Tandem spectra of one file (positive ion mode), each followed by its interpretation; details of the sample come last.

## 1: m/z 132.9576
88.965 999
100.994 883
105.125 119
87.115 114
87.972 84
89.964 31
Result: Likely inorganic or metal-containing ion. This scan alone may not settle the call. (p = 0.75). RT = 851 s

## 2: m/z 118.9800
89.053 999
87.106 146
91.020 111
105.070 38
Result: Likely inorganic or metal-containing ion. This scan alone may not settle the call. (p = 0.78). RT = 851 s

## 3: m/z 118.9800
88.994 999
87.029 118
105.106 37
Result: Likely inorganic or metal-containing ion. This scan alone may not settle the call. (p = 0.78). RT = 850 s

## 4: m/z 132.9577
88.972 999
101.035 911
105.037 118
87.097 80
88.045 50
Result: Likely inorganic or metal-containing ion. This scan alone may not settle the call. (p = 0.72). RT = 855 s

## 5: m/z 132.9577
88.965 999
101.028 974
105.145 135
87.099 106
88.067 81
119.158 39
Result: Likely inorganic or metal-containing ion. This scan alone may not settle the call. (p = 0.72). RT = 852 s

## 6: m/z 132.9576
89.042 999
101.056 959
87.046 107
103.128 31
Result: Likely inorganic or metal-containing ion. This scan alone may not settle the call. (p = 0.78). RT = 854 s

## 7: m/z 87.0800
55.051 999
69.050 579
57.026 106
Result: Ion formula C5H11O+; adduct and structure open. This scan alone may not settle the call. Much of the strong signal is not assigned to this ion. RT = 854 s

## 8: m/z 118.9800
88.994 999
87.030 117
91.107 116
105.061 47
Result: Likely inorganic or metal-containing ion. This scan alone may not settle the call. (p = 0.78). RT = 852 s

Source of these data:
Organism or sample type: Homo sapiens
MS platform: LTQ Orbitrap Velos (Thermo Scientific)
Sample: material: maternal plasma
Project: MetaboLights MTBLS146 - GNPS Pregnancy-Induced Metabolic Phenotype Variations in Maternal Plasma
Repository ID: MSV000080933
